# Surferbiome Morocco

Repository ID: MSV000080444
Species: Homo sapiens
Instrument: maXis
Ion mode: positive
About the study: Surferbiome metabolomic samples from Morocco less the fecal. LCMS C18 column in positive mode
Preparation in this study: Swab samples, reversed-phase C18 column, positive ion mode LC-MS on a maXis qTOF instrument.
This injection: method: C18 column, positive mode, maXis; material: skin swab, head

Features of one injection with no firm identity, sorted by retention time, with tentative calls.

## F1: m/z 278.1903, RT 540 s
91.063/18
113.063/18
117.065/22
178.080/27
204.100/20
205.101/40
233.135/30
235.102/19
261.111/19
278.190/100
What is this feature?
Best ion formula, uncertain: C20H24N+.

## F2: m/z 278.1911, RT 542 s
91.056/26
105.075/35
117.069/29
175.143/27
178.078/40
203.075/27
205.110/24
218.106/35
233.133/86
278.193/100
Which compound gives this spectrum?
The ion is C20H24N+.

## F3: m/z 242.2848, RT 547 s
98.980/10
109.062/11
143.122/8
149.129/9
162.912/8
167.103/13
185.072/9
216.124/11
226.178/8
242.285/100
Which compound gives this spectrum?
Best ion formula, uncertain: C16H36N+. A better scan would help confirm this.

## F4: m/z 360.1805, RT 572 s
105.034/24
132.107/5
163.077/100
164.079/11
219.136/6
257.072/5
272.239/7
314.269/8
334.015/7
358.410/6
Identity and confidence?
The ion is C20H26NO5+. A better scan would help confirm this.
Assigned peaks: 163.077 C10H11O2+; 105.034 C7H5O+

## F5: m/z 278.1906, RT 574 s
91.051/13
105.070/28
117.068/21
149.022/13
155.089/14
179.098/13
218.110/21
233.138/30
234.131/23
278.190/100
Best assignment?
The ion is C20H24N+.

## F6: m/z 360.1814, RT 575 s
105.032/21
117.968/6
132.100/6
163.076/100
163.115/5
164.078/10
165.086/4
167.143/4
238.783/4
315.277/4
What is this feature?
Best ion formula, uncertain: C20H26NO5+.
Assigned peaks: 167.143 C11H19O+; 163.076 C10H11O2+

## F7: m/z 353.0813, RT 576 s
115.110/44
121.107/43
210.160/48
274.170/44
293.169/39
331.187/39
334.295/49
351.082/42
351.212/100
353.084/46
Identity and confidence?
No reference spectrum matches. No formula scored well.

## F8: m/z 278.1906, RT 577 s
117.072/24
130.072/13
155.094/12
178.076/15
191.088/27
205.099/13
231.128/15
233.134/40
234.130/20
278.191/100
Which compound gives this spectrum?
Best ion formula, uncertain: C20H24N+.
